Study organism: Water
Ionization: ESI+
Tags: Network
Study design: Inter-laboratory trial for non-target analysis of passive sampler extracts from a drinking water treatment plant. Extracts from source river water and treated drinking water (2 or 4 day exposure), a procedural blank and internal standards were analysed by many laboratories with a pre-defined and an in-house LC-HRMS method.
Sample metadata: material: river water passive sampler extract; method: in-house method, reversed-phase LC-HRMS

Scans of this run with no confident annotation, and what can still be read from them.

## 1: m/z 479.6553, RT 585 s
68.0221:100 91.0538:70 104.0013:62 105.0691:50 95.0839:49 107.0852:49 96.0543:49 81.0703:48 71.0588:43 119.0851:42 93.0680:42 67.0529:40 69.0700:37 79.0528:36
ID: Low-mass fragments fit 107.0852 C8H11+, 81.0703 C6H9+, 69.0700 C5H9+.

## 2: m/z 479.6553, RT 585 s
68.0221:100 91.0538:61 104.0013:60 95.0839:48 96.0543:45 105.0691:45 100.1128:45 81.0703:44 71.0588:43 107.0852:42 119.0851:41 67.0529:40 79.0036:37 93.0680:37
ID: Low-mass fragments fit 107.0852 C8H11+, 81.0703 C6H9+.

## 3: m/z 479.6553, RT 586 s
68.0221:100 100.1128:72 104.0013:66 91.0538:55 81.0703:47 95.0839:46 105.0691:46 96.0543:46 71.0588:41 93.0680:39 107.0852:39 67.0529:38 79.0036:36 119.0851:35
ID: Low-mass fragments fit 107.0852 C8H11+, 81.0703 C6H9+.

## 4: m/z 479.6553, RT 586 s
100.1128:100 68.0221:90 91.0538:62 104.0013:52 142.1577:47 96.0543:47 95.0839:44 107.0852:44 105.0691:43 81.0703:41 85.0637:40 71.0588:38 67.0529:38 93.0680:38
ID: Low-mass fragments fit 107.0852 C8H11+, 81.0703 C6H9+.

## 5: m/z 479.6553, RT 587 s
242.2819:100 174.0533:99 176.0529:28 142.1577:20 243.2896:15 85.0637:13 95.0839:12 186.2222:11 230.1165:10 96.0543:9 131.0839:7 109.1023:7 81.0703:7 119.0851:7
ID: Low-mass fragments fit 81.0703 C6H9+.

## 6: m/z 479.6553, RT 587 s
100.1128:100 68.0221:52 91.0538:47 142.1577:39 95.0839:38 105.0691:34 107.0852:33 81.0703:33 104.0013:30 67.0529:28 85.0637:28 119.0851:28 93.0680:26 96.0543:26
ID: Low-mass fragments fit 107.0852 C8H11+, 81.0703 C6H9+.

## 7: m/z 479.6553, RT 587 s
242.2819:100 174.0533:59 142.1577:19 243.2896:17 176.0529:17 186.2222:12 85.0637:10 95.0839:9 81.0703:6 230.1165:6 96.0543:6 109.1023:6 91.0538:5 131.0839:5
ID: Low-mass fragments fit 81.0703 C6H9+.

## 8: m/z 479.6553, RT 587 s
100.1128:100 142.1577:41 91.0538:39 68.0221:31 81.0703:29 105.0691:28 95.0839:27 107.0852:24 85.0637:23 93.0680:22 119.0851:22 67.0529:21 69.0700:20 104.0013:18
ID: Low-mass fragments fit 107.0852 C8H11+, 81.0703 C6H9+, 69.0700 C5H9+.

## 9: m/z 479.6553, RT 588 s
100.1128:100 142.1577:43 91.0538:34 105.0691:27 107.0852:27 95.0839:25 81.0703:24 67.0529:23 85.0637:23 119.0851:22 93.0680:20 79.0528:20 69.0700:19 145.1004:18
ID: Low-mass fragments fit 107.0852 C8H11+, 81.0703 C6H9+, 69.0700 C5H9+.

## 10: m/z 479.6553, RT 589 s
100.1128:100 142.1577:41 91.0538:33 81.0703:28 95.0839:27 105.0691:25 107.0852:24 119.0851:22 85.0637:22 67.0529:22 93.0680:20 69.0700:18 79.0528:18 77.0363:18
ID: Low-mass fragments fit 107.0852 C8H11+, 81.0703 C6H9+, 69.0700 C5H9+.

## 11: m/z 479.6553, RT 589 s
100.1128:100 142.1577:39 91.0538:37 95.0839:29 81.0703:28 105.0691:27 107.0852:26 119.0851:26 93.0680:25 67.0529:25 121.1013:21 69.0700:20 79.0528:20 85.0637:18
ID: Low-mass fragments fit 121.1013 C9H13+, 107.0852 C8H11+, 81.0703 C6H9+.

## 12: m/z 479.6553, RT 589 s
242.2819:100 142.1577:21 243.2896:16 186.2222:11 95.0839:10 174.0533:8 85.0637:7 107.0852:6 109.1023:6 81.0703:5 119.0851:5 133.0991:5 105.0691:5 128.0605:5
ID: Low-mass fragments fit 107.0852 C8H11+, 81.0703 C6H9+.

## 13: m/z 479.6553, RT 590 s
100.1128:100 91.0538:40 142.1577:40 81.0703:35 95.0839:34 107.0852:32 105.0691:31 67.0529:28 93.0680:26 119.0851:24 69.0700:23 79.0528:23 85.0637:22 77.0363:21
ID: Low-mass fragments fit 107.0852 C8H11+, 81.0703 C6H9+, 69.0700 C5H9+.

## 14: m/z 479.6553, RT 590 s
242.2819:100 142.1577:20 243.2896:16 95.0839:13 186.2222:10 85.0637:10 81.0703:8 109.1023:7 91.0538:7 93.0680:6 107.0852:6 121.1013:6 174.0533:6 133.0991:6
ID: Low-mass fragments fit 121.1013 C9H13+, 107.0852 C8H11+, 81.0703 C6H9+.

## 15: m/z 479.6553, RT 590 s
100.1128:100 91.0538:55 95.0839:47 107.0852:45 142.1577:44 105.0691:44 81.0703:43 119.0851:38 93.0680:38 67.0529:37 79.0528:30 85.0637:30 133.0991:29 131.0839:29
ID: Low-mass fragments fit 107.0852 C8H11+, 81.0703 C6H9+.

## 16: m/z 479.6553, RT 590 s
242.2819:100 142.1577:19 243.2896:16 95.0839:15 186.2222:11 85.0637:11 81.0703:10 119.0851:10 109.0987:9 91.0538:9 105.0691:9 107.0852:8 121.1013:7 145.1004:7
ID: Low-mass fragments fit 121.1013 C9H13+, 107.0852 C8H11+, 81.0703 C6H9+.

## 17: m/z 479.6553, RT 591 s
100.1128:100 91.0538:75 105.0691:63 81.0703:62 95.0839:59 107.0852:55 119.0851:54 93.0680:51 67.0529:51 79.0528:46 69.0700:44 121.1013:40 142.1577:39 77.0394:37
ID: Low-mass fragments fit 107.0852 C8H11+, 81.0703 C6H9+, 69.0700 C5H9+.

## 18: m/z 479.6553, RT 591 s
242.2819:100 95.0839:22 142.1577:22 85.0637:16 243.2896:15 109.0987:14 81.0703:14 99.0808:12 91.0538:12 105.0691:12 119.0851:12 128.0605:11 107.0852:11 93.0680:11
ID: Low-mass fragments fit 107.0852 C8H11+, 99.0808 C6H11O+, 81.0703 C6H9+.

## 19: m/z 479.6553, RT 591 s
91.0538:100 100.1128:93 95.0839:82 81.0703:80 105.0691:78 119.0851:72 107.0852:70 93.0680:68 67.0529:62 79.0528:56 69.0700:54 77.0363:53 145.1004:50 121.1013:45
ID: Low-mass fragments fit 107.0852 C8H11+, 81.0703 C6H9+, 69.0700 C5H9+.

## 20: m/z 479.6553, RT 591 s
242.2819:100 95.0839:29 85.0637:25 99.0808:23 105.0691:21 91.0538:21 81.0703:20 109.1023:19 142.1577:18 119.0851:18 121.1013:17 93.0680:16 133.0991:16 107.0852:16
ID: Low-mass fragments fit 121.1013 C9H13+, 99.0808 C6H11O+, 81.0703 C6H9+.

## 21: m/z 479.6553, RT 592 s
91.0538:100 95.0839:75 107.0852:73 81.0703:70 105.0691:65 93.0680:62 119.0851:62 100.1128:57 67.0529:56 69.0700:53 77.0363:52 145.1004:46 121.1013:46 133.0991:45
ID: Low-mass fragments fit 107.0852 C8H11+, 81.0703 C6H9+, 69.0700 C5H9+.

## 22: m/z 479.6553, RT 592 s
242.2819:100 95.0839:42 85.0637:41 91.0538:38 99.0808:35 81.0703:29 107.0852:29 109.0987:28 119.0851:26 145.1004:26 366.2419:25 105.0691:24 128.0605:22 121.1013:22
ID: Low-mass fragments fit 107.0852 C8H11+, 99.0808 C6H11O+, 81.0703 C6H9+.

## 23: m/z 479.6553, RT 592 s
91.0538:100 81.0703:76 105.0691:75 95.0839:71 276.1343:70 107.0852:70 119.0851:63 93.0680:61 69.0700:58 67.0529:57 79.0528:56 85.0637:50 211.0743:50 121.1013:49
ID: Low-mass fragments fit 107.0852 C8H11+, 81.0703 C6H9+, 69.0700 C5H9+.

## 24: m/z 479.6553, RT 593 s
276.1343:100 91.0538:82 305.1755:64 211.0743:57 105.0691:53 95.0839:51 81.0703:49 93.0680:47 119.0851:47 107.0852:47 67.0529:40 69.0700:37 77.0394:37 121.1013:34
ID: Low-mass fragments fit 107.0852 C8H11+, 81.0703 C6H9+, 69.0700 C5H9+.

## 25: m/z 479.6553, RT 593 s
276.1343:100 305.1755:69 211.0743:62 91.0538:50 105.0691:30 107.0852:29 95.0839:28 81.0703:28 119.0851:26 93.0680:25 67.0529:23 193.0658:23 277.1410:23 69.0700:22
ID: Low-mass fragments fit 107.0852 C8H11+, 81.0703 C6H9+, 69.0700 C5H9+.

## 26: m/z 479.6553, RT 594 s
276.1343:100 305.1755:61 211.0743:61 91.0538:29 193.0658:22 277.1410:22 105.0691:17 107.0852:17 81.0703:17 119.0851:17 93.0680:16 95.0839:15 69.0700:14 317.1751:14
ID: Low-mass fragments fit 107.0852 C8H11+, 81.0703 C6H9+, 69.0700 C5H9+.

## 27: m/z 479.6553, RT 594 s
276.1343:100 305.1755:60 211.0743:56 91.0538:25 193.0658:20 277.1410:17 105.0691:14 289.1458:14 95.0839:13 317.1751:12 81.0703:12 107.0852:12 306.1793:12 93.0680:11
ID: Low-mass fragments fit 107.0852 C8H11+, 81.0703 C6H9+.

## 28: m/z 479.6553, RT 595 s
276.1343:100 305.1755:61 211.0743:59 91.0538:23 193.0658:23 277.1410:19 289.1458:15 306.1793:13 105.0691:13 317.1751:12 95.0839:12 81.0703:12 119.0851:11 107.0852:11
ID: Low-mass fragments fit 107.0852 C8H11+, 81.0703 C6H9+.

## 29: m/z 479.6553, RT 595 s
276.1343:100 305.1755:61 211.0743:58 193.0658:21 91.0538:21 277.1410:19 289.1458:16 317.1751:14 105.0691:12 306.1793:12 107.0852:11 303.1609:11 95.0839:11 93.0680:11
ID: Low-mass fragments fit 107.0852 C8H11+.
